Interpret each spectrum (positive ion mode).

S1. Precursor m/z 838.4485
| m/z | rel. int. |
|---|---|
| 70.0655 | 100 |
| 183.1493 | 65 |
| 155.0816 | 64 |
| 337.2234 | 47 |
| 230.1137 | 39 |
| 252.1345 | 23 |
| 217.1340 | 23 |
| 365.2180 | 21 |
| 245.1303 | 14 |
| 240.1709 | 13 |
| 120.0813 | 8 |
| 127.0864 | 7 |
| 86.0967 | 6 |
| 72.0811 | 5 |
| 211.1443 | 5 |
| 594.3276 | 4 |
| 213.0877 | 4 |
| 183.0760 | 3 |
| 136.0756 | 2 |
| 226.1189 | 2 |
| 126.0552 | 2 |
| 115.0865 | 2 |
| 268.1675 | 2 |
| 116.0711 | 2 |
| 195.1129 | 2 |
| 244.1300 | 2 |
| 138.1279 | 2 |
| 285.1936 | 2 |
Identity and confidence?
Tentatively CCC(C)C(NC(=O)C1CCCN1C(=O)CNC(=O)C1CCCN1C(=O)C(Cc1ccccc1)NC(=O)C1CCCN1)C(=O)N1CCCC1C(=O)NC(CC(N)=O)C(=O)O or a related isomer (C41H59N9O10, [M+H]+). Class: Peptidomimetics. Estimated probability 0.51. RT = 5.8 min.
Fragment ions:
  m/z 70.0655 C4H8N+
  m/z 72.0811 C4H10N+
  m/z 86.0967 C5H12N+
  m/z 120.0813 C8H10N+
  m/z 127.0864 C6H11N2O+
  m/z 155.0816 C7H11N2O2+
  m/z 183.1493 C10H19N2O+
  m/z 211.1443 C11H19N2O2+
  m/z 217.1340 C13H17N2O+
  m/z 230.1137 C9H16N3O4+
  m/z 240.1709 C12H22N3O2+
  m/z 252.1345 C12H18N3O3+
Candidates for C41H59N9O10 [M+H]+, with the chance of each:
  CCC(C)C(NC(=O)C1CCCN1C(=O)CNC(=O)C1CCCN1C(=O)C(Cc1ccccc1)NC(=O)C1CCCN1)C(=O)N1CCCC1C(=O)NC(CC(N)=O)C(=O)O (0.42)
  CC(C)CC(NC(=O)C1CCCN1C(=O)CNC(=O)C1CCCN1C(=O)C(Cc1ccccc1)NC(=O)C1CCCN1)C(=O)N1CCCC1C(=O)NC(CC(N)=O)C(=O)O (in silico) (0.03)
  not listed (0.55)

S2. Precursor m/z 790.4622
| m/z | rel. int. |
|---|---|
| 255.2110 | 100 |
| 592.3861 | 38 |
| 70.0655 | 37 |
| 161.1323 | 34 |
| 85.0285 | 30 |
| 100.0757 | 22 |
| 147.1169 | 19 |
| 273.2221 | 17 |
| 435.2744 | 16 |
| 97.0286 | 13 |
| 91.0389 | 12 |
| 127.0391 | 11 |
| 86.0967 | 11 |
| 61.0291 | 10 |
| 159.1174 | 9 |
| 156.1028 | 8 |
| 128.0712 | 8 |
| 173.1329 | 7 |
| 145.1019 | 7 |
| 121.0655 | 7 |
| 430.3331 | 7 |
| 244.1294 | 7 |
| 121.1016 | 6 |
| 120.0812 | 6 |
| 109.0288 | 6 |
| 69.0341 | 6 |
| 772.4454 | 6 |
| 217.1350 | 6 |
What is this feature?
Low-mass fragments fit 173.1329 C13H17+, 161.1323 C12H17+, 159.1174 C12H15+, 147.1169 C11H15+, 145.1019 C11H13+, 128.0712 C6H10NO2+, 127.0391 C6H7O3+, 121.1016 C9H13+, 121.0655 C8H9O+, 120.0812 C8H10N+, 109.0288 C6H5O2+, 100.0757 C5H10NO+, 97.0286 C5H5O2+, 91.0389 C3H7O3+, 86.0967 C5H12N+, 85.0285 C4H5O2+, 70.0655 C4H8N+, 69.0341 C4H5O+, 61.0291 C2H5O2+. Commonly read as 70.0655 (proline immonium), though other structures fit. No confident formula. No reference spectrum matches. RT = 5.8 min

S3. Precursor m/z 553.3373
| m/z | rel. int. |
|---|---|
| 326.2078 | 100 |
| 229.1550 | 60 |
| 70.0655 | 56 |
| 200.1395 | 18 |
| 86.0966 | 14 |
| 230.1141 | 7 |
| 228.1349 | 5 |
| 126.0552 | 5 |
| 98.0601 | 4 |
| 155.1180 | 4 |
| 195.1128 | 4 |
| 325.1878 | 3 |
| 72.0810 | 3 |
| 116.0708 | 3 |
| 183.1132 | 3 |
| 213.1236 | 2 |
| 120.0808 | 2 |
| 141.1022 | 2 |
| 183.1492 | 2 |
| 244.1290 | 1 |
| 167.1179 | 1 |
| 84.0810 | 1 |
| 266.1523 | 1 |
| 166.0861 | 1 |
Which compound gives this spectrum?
Tentatively CCC(C)C(NC(=O)C(N)CC(N)=O)C(=O)N1CCCC1C(=O)N1CCCC1C(=O)NC(CC(C)C)C(=O)O or a related isomer (C26H44N6O7, [M+H]+). This scan alone may not settle the call. Estimated probability 0.52. RT = 5.8 min.
Fragment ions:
  m/z 70.0655 C4H8N+
  m/z 86.0966 C5H12N+
  m/z 126.0552 C6H8NO2+
  m/z 200.1395 C9H18N3O2+
  m/z 228.1349 C10H18N3O3+
  m/z 229.1550 C11H21N2O3+
  m/z 230.1141 C9H16N3O4+
  m/z 326.2078 C16H28N3O4+
Candidates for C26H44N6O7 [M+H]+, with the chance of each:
  CCC(C)C(NC(=O)C(N)CC(N)=O)C(=O)N1CCCC1C(=O)N1CCCC1C(=O)NC(CC(C)C)C(=O)O (0.28)
  CCC(C)C(NC(=O)C1CCCN1C(=O)C1CCCN1C(=O)C(NC(=O)C(N)CC(N)=O)C(C)CC)C(=O)O (in silico) (0.08)
  not listed (0.64)

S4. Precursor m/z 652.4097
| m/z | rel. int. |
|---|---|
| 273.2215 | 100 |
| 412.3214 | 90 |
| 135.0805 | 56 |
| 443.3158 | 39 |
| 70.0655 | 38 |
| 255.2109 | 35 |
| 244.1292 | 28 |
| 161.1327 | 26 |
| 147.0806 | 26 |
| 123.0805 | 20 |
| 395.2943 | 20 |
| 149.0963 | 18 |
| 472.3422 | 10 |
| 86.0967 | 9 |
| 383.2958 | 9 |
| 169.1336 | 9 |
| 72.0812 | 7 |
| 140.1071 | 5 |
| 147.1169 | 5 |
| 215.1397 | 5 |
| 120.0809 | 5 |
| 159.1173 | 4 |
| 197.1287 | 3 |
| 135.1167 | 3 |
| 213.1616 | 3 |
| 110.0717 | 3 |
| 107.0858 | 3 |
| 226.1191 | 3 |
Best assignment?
Low-mass fragments fit 169.1336 C9H17N2O+, 161.1327 C12H17+, 149.0963 C10H13O+, 140.1071 C8H14NO+, 135.0805 C9H11O+, 123.0805 C8H11O+, 86.0967 C5H12N+, 72.0812 C4H10N+, 70.0655 C4H8N+. Commonly read as 70.0655 (proline immonium), though other structures fit. No confident formula. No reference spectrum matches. RT = 5.8 min

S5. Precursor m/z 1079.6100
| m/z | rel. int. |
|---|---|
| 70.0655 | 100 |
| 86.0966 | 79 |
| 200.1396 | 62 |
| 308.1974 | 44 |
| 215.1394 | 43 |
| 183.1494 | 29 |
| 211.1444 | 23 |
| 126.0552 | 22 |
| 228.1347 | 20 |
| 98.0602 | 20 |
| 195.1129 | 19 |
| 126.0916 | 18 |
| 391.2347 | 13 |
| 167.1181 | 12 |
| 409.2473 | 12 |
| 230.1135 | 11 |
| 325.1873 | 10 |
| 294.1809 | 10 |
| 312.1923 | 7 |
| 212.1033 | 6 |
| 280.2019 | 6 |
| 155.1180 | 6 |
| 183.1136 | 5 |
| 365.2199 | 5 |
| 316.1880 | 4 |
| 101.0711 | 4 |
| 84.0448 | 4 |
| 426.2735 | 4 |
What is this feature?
Tentatively CCC(C)C(NC(=O)C(N)CC(N)=O)C(=O)N1CCCC1C(=O)N1CCCC1C(=O)NC(CC(C)C)C(=O)NC(C(=O)NC(CCC(N)=O)C(=O)NC(C(=O)N1CCCC1C(=O)NC(C(=O)O)C(C)C)C(C)O)C(C)O or a related isomer (C49H82N12O15, [M+H]+). Estimated probability 0.52. RT = 5.8 min.
Fragment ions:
  m/z 70.0655 C4H8N+
  m/z 84.0448 C4H6NO+
  m/z 86.0966 C5H12N+
  m/z 98.0602 C5H8NO+
  m/z 101.0711 C4H9N2O+
  m/z 126.0552 C6H8NO2+
  m/z 126.0916 C7H12NO+
  m/z 155.1180 C8H15N2O+
  m/z 167.1181 C9H15N2O+
  m/z 183.1136 C9H15N2O2+
  m/z 183.1494 C10H19N2O+
  m/z 195.1129 C10H15N2O2+
  m/z 200.1396 C9H18N3O2+
  m/z 211.1444 C11H19N2O2+
  m/z 212.1033 C9H14N3O3+
  m/z 215.1394 C10H19N2O3+
  m/z 228.1347 C10H18N3O3+
  m/z 230.1135 C9H16N3O4+
  m/z 280.2019 C15H26N3O2+
  m/z 294.1809 C15H24N3O3+
  m/z 308.1974 C16H26N3O3+
  m/z 409.2473 C21H29N8O+
  m/z 426.2735 C21H32N9O+
Candidates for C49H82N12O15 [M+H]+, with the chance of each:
  CCC(C)C(NC(=O)C(N)CC(N)=O)C(=O)N1CCCC1C(=O)N1CCCC1C(=O)NC(CC(C)C)C(=O)NC(C(=O)NC(CCC(N)=O)C(=O)NC(C(=O)N1CCCC1C(=O)NC(C(=O)O)C(C)C)C(C)O)C(C)O (0.25)
  not listed (0.75)

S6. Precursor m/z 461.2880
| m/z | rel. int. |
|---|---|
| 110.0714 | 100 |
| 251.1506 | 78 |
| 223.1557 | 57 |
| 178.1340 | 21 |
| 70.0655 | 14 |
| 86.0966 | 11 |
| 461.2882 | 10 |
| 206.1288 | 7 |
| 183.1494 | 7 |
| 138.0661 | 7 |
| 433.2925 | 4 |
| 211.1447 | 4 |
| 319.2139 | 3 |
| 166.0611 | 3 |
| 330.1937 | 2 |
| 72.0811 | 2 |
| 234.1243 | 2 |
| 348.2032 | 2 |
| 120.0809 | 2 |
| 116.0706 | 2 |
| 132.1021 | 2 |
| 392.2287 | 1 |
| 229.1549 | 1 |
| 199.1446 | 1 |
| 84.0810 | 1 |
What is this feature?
Low-mass fragments fit 138.0661 C6H8N3O+, 110.0714 C5H8N3+, 86.0966 C5H12N+, 70.0655 C4H8N+. Commonly read as 110.0714 (histidine immonium), though other structures fit. Tentative formulas, best first: C23H37N6O4+ (score 0.22, explains 100%). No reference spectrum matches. RT = 5.8 min

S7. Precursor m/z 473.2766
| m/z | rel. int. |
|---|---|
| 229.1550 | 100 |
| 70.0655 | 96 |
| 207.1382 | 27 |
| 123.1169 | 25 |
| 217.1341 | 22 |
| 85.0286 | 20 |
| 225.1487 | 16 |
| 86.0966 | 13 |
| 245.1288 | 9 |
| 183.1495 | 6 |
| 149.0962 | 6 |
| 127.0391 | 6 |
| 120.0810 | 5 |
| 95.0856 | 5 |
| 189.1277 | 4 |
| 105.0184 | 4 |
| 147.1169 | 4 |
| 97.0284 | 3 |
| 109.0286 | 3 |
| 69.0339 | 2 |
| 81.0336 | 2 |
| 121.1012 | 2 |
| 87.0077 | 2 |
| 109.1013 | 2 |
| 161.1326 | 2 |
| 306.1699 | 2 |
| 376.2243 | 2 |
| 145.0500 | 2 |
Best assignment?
Composition C25H37N4O5+; not identified further. Class: Polypeptides. This scan alone may not settle the call. Estimated probability 0.93. RT = 5.8 min.
Fragment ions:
  m/z 70.0655 C4H8N+
  m/z 85.0286 C4H5O2+
  m/z 86.0966 C5H12N+
  m/z 95.0856 C7H11+
  m/z 120.0810 C8H10N+
  m/z 123.1169 C9H15+
  m/z 127.0391 C6H7O3+
  m/z 149.0962 C10H13O+
  m/z 183.1495 C10H19N2O+
  m/z 189.1277 C13H17O+
  m/z 207.1382 C13H19O2+
  m/z 217.1341 C13H17N2O+
  m/z 225.1487 C13H21O3+
  m/z 229.1550 C11H21N2O3+
  m/z 245.1288 C14H17N2O2+

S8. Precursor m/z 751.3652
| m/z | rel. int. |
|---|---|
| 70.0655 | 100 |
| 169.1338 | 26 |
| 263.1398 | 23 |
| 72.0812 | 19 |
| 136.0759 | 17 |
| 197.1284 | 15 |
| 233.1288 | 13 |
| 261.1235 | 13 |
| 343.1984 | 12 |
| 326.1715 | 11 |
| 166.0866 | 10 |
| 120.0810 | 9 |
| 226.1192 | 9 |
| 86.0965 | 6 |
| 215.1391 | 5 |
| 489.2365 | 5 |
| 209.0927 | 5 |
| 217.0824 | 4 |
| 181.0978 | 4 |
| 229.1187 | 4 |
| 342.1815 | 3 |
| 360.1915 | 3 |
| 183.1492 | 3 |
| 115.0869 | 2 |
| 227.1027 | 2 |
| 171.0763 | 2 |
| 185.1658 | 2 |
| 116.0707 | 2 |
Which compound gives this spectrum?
Tentatively CC(C)C(NC(=O)C1CCCN1C(=O)C(N)Cc1ccc(O)cc1)C(=O)NC(CCC(=O)O)C(=O)N1CCCC1C(=O)NC(Cc1ccccc1)C(=O)O or a related isomer (C38H50N6O10, [M+H]+). Class: Carboxylic acids and derivatives. Estimated probability 0.62. RT = 5.9 min.
Fragment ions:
  m/z 70.0655 C4H8N+
  m/z 72.0812 C4H10N+
  m/z 86.0965 C5H12N+
  m/z 120.0810 C8H10N+
  m/z 136.0759 C8H10NO+
  m/z 166.0866 C9H12NO2+
  m/z 169.1338 C9H17N2O+
  m/z 197.1284 C10H17N2O2+
  m/z 209.0927 C10H13N2O3+
  m/z 215.1391 C10H19N2O3+
  m/z 226.1192 C10H16N3O3+
  m/z 233.1288 C13H17N2O2+
  m/z 261.1235 C14H17N2O3+
  m/z 263.1398 C14H19N2O3+
  m/z 326.1715 C15H24N3O5+
  m/z 343.1984 C15H27N4O5+
Candidates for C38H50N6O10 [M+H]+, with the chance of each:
  CC(C)C(NC(=O)C1CCCN1C(=O)C(N)Cc1ccc(O)cc1)C(=O)NC(CCC(=O)O)C(=O)N1CCCC1C(=O)NC(Cc1ccccc1)C(=O)O (0.62)
  not listed (0.38)

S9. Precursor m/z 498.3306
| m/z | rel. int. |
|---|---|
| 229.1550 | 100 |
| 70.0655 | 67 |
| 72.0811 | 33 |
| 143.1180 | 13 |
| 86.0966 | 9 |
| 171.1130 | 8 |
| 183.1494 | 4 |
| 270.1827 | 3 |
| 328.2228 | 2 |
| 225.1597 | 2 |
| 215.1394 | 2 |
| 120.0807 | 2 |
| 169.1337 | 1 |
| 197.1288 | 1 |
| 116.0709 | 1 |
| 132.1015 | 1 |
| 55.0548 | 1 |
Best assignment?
Tentatively CCC(C)C(N)C(=O)NC(C(=O)N1CCCC1C(=O)NC(C(=O)NC(C)C(=O)O)C(C)C)C(C)C or a related isomer (C24H43N5O6, [M+H]+). Class: Polypeptides. Estimated probability 0.51. RT = 5.9 min.
Fragment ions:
  m/z 70.0655 C4H8N+
  m/z 72.0811 C4H10N+
  m/z 86.0966 C5H12N+
  m/z 143.1180 C7H15N2O+
  m/z 171.1130 C8H15N2O2+
  m/z 183.1494 C10H19N2O+
  m/z 229.1550 C11H21N2O3+

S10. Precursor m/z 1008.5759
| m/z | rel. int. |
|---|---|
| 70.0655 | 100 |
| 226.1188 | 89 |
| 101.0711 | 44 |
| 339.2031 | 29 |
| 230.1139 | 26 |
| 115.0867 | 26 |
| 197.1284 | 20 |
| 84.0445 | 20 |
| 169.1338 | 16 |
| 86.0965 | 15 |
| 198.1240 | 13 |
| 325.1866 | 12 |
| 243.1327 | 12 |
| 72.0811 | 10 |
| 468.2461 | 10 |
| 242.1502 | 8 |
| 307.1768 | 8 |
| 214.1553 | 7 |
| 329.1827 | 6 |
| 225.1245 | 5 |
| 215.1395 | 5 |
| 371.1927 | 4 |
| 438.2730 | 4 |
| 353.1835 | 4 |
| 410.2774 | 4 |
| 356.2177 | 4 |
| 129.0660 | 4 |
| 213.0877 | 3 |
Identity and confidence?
C46H78N11O14+; most likely C46H77N11O14 as [M+H]+. No structure assigned. Estimated probability 0.89. RT = 6.0 min.
Fragment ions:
  m/z 70.0655 C4H8N+
  m/z 72.0811 C4H10N+
  m/z 84.0445 C4H6NO+
  m/z 86.0965 C5H12N+
  m/z 101.0711 C4H9N2O+
  m/z 115.0867 C5H11N2O+
  m/z 169.1338 C9H17N2O+
  m/z 197.1284 C10H17N2O2+
  m/z 198.1240 C9H16N3O2+
  m/z 214.1553 C10H20N3O2+
  m/z 215.1395 C10H19N2O3+
  m/z 225.1245 C11H17N2O3+
  m/z 226.1188 C10H16N3O3+
  m/z 230.1139 C9H16N3O4+
  m/z 242.1502 C11H20N3O3+
  m/z 243.1327 C9H17N5O3+•
  m/z 307.1768 C15H23N4O3+
Candidates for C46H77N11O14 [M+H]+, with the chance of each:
  CCC(C)C(NC(=O)C(CCC(=O)O)NC(=O)C(CC(C)C)NC(=O)C(CCC(N)=O)NC(=O)C1CCCN1C(=O)C(N)C(C)C)C(=O)NC(C(=O)N1CCCC1C(=O)NC(CC(N)=O)C(=O)O)C(C)C (0.27)
  not listed (0.73)

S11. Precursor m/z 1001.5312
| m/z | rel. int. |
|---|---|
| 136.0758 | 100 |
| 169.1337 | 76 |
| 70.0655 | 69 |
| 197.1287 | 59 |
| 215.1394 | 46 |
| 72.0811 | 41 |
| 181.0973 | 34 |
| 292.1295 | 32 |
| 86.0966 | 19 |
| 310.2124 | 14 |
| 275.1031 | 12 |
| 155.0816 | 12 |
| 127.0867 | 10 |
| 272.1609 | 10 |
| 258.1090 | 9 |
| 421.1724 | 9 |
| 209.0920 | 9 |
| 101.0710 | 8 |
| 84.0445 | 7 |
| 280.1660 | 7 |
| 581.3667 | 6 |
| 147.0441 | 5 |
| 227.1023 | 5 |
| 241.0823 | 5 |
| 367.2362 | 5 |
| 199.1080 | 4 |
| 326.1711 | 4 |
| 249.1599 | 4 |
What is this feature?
[M+H]+ of C47H72N10O14; probably CC(C)CC(NC(=O)C(NC(=O)C1CCCN1C(=O)C(CCC(=O)O)NC(=O)C(CCC(N)=O)NC(=O)C(N)Cc1ccc(O)cc1)C(C)C)C(=O)NCC(=O)N1CCCC1C(=O)NC(C(=O)O)C(C)C or a near isomer. Estimated probability 0.74. RT = 6.0 min.
Fragment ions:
  m/z 70.0655 C4H8N+
  m/z 72.0811 C4H10N+
  m/z 84.0445 C4H6NO+
  m/z 86.0966 C5H12N+
  m/z 101.0710 C4H9N2O+
  m/z 127.0867 C6H11N2O+
  m/z 136.0758 C8H10NO+
  m/z 147.0441 C9H7O2+
  m/z 155.0816 C7H11N2O2+
  m/z 169.1337 C9H17N2O+
  m/z 181.0973 C9H13N2O2+
  m/z 197.1287 C10H17N2O2+
  m/z 199.1080 C9H15N2O3+
  m/z 209.0920 C10H13N2O3+
  m/z 215.1394 C10H19N2O3+
  m/z 227.1023 C10H15N2O4+
  m/z 241.0823 C10H13N2O5+
  m/z 249.1599 C14H21N2O2+
  m/z 258.1090 C10H16N3O5+
  m/z 272.1609 C12H22N3O4+
  m/z 275.1031 C14H15N2O4+
  m/z 280.1660 C14H22N3O3+
  m/z 292.1295 C14H18N3O4+
  m/z 310.2124 C16H28N3O3+
  m/z 326.1711 C15H24N3O5+
  m/z 367.2362 C19H27N8+
Candidates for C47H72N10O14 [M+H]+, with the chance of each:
  CC(C)CC(NC(=O)C(NC(=O)C1CCCN1C(=O)C(CCC(=O)O)NC(=O)C(CCC(N)=O)NC(=O)C(N)Cc1ccc(O)cc1)C(C)C)C(=O)NCC(=O)N1CCCC1C(=O)NC(C(=O)O)C(C)C (0.74)
  not listed (0.26)

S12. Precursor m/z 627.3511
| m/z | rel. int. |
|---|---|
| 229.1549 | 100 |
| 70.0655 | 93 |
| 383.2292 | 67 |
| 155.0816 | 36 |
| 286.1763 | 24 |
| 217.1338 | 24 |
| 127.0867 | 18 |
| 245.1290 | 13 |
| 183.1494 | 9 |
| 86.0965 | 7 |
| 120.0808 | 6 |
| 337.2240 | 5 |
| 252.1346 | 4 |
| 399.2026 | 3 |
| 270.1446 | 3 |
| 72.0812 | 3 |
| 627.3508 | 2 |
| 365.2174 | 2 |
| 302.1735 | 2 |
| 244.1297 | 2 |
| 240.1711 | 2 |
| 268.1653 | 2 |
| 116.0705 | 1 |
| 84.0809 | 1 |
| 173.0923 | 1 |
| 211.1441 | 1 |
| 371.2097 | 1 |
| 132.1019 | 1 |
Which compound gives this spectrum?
[M+H]+ of C32H46N6O7; probably Isoleucine, L-prolyl-phenylalanyl-prolylglycyl-prolyl-, CCC(C)C(NC(=O)C1CCCN1C(=O)CNC(=O)C1CCCN1C(=O)C(Cc1ccccc1)NC(=O)C1CCCN1)C(=O)O or a near isomer. Class: Polypeptides. Estimated probability 0.74. RT = 6.0 min.
Fragment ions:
  m/z 70.0655 C4H8N+
  m/z 86.0965 C5H12N+
  m/z 120.0808 C8H10N+
  m/z 127.0867 C6H11N2O+
  m/z 155.0816 C7H11N2O2+
  m/z 183.1494 C10H19N2O+
  m/z 217.1338 C13H17N2O+
  m/z 229.1549 C11H21N2O3+
  m/z 245.1290 C14H17N2O2+
  m/z 286.1763 C13H24N3O4+
  m/z 337.2240 C17H29N4O3+
  m/z 383.2292 C18H31N4O5+
  m/z 627.3508 precursor
Candidates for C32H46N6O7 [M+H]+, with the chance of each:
  Isoleucine, L-prolyl-phenylalanyl-prolylglycyl-prolyl-, CCC(C)C(NC(=O)C1CCCN1C(=O)CNC(=O)C1CCCN1C(=O)C(Cc1ccccc1)NC(=O)C1CCCN1)C(=O)O (0.74)
  not listed (0.26)

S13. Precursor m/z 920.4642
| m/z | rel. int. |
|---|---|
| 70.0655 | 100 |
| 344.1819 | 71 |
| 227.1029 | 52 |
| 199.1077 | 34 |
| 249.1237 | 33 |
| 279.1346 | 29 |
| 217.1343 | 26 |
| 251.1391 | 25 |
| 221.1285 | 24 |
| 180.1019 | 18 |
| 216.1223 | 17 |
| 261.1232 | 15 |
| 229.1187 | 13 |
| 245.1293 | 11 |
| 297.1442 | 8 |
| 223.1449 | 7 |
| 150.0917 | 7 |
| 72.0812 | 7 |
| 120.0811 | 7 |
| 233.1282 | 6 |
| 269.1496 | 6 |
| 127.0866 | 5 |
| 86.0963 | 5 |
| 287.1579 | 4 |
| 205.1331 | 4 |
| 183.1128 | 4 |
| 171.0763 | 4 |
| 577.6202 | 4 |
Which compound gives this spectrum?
Low-mass fragments fit 150.0917 C9H12NO+, 127.0866 C6H11N2O+, 120.0811 C8H10N+, 72.0812 C4H10N+, 70.0655 C4H8N+. Commonly read as 70.0655 (proline immonium), though other structures fit. No confident formula. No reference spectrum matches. RT = 6.1 min

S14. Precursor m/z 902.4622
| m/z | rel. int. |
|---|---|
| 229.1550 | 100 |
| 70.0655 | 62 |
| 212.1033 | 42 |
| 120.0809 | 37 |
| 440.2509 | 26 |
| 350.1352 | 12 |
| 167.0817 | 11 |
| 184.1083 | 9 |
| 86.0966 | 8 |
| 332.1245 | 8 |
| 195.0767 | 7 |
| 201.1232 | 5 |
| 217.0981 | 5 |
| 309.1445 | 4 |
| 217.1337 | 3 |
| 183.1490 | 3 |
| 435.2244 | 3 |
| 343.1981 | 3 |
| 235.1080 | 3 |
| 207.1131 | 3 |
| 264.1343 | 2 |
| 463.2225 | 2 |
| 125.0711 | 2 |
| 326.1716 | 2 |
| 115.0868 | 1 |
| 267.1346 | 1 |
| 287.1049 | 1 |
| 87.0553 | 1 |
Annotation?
Tentatively CCC(C)C(NC(=O)C1CCCN1C(=O)C(CC(N)=O)NC(=O)C1CCCN1C(=O)C(NC(=O)C(CC(=O)O)NC(=O)C(CO)NC(=O)C(N)Cc1ccccc1)C(C)CC)C(=O)O or a related isomer (C42H63N9O13, [M+H]+). Class: Peptidomimetics. Estimated probability 0.51. RT = 6.1 min.
Fragment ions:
  m/z 70.0655 C4H8N+
  m/z 86.0966 C5H12N+
  m/z 120.0809 C8H10N+
  m/z 167.0817 C8H11N2O2+
  m/z 184.1083 C8H14N3O2+
  m/z 195.0767 C9H11N2O3+
  m/z 201.1232 C9H17N2O3+
  m/z 212.1033 C9H14N3O3+
  m/z 217.0981 C12H13N2O2+
  m/z 229.1550 C11H21N2O3+
  m/z 309.1445 C15H21N2O5+
Candidates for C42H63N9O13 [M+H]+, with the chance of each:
  CCC(C)C(NC(=O)C1CCCN1C(=O)C(CC(N)=O)NC(=O)C1CCCN1C(=O)C(NC(=O)C(CC(=O)O)NC(=O)C(CO)NC(=O)C(N)Cc1ccccc1)C(C)CC)C(=O)O (0.28)
  CCC(C)C(NC(=O)C(CC(=O)O)NC(=O)C(CO)NC(=O)C(N)Cc1ccccc1)C(=O)N1CCCC1C(=O)NC(CC(N)=O)C(=O)N1CCCC1C(=O)NC(CC(C)C)C(=O)O (in silico) (0.03)
  not listed (0.69)

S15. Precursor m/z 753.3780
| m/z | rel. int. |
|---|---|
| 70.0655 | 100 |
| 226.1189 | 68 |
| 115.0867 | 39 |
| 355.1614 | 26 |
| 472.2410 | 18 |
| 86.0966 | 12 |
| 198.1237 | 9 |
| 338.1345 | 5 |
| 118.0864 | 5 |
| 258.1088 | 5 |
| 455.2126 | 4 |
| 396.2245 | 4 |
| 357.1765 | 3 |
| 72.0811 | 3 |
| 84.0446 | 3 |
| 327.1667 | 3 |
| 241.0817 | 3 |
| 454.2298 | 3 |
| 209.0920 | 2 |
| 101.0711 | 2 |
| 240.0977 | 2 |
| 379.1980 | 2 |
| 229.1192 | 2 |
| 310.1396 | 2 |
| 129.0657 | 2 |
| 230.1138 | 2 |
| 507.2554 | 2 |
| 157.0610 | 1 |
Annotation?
C33H53N8O12+; most likely C33H52N8O12 as [M+H]+. No structure assigned. Class: Polypeptides. Estimated probability 0.78. RT = 6.1 min.
Fragment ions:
  m/z 70.0655 C4H8N+
  m/z 86.0966 C5H12N+
  m/z 115.0867 C5H11N2O+
  m/z 118.0864 C5H12NO2+
  m/z 198.1237 C9H16N3O2+
  m/z 226.1189 C10H16N3O3+
  m/z 258.1088 C10H16N3O5+
  m/z 338.1345 C15H20N3O6+
Candidates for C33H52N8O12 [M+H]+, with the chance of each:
  CC(C)CC(NC(=O)CNC(=O)C1CCC(=O)N1)C(=O)N1CCCC1C(=O)NC(CCC(N)=O)C(=O)NC(CCC(=O)O)C(=O)NC(C(=O)O)C(C)C (in silico) (0.06)
  CCC(C)C(NC(=O)CNC(=O)C1CCC(=O)N1)C(=O)N1CCCC1C(=O)NC(CCC(N)=O)C(=O)NC(CCC(=O)O)C(=O)NC(C(=O)O)C(C)C (in silico) (0.04)
  not listed (0.90)

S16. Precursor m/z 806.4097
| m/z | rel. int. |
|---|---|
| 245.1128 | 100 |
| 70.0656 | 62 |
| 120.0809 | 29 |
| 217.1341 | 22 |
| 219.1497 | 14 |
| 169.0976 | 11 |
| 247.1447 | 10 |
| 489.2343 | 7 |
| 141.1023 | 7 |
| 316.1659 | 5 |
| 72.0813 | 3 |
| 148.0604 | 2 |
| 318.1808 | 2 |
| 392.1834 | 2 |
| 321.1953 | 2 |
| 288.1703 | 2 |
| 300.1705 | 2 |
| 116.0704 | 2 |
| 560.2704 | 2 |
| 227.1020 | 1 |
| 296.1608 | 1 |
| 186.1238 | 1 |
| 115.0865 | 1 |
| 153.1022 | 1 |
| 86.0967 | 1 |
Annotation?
[M+H]+ of C41H55N7O10; probably CC(NC(=O)C(NC(=O)C(N)Cc1ccccc1)C(C)C)C(=O)N1CCCC1C(=O)NC(Cc1ccccc1)C(=O)N1CCCC1C(=O)NC(CCC(=O)O)C(=O)O or a near isomer. Estimated probability 0.74. RT = 6.2 min.
Fragment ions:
  m/z 70.0656 C4H8N+
  m/z 120.0809 C8H10N+
  m/z 141.1023 C7H13N2O+
  m/z 169.0976 C8H13N2O2+
  m/z 217.1341 C13H17N2O+
  m/z 219.1497 C13H19N2O+
  m/z 245.1128 C10H17N2O5+
  m/z 247.1447 C14H19N2O2+
  m/z 316.1659 C17H22N3O3+
  m/z 489.2343 C24H33N4O7+
Candidates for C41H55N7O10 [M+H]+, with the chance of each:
  CC(NC(=O)C(NC(=O)C(N)Cc1ccccc1)C(C)C)C(=O)N1CCCC1C(=O)NC(Cc1ccccc1)C(=O)N1CCCC1C(=O)NC(CCC(=O)O)C(=O)O (0.74)
  not listed (0.26)

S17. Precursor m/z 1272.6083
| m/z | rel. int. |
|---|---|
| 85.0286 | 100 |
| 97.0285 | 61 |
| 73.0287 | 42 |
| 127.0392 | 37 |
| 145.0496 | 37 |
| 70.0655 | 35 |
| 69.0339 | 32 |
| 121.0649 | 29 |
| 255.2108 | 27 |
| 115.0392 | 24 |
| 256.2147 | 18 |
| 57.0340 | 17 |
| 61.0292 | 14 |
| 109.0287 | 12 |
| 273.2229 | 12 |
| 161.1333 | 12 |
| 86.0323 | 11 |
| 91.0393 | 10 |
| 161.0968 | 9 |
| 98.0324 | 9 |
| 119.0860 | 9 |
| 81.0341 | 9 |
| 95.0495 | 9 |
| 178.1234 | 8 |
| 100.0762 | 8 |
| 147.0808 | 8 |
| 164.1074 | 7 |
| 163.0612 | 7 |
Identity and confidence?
Ion formula probably C58H96NO29+. The selected precursor is its M+2 isotope peak. Estimated probability 0.81. RT = 6.3 min

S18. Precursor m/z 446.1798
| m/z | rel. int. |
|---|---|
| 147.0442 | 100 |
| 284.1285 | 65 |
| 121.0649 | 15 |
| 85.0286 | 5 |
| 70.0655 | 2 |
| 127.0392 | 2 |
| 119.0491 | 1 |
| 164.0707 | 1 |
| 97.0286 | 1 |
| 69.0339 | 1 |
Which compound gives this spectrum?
Tentatively O=C(C=Cc1ccc(OC2OC(CO)C(O)C(O)C2O)cc1)NCCc1ccc(O)cc1 or a related isomer (C23H27NO8, [M+H]+). Class: Organooxygen compounds. Estimated probability 0.52. RT = 6.3 min.
Fragment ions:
  m/z 85.0286 C4H5O2+
  m/z 121.0649 C8H9O+
  m/z 147.0442 C9H7O2+
  m/z 284.1285 C17H18NO3+
Candidates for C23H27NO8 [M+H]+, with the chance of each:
  O=C(C=Cc1ccc(O)cc1)NCCc1ccc(OC2OC(CO)C(O)C(O)C2O)cc1 (0.30)
  O=C(C=Cc1ccc(OC2OC(CO)C(O)C(O)C2O)cc1)NCCc1ccc(O)cc1 (0.30)
  not listed (0.40)

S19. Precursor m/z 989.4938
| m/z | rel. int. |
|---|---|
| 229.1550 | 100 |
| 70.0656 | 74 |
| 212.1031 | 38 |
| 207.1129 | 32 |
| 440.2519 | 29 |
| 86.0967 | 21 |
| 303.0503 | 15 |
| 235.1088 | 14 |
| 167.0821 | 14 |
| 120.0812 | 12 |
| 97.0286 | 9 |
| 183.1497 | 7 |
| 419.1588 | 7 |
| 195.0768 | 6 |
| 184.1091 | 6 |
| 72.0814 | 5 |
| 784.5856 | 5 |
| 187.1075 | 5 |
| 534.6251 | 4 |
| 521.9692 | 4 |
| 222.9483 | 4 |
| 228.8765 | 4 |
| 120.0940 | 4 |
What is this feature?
Ion formula probably C45H69N10O15+. Estimated probability 0.81. RT = 6.3 min.
Fragment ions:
  m/z 70.0656 C4H8N+
  m/z 72.0814 C4H10N+
  m/z 86.0967 C5H12N+
  m/z 97.0286 C5H5O2+
  m/z 120.0812 C8H10N+
  m/z 167.0821 C8H11N2O2+
  m/z 183.1497 C10H19N2O+
  m/z 184.1091 C8H14N3O2+
  m/z 187.1075 C8H15N2O3+
  m/z 195.0768 C9H11N2O3+
  m/z 207.1129 C11H15N2O2+
  m/z 212.1031 C9H14N3O3+
  m/z 229.1550 C11H21N2O3+
  m/z 235.1088 C12H15N2O3+
  m/z 303.0503 C15H11O7+

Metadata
Source given for the study: 818|Bacteroides thetaiotaomicron
Acquired on: Q Exactive
Study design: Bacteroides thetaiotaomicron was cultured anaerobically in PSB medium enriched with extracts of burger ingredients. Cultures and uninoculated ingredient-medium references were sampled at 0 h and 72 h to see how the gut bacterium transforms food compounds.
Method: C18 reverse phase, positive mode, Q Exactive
Medium: PSB
Treatment: Tomato extract
Time: 0 h
Extract: C18 SPE, methanol-water (1:1)
Project: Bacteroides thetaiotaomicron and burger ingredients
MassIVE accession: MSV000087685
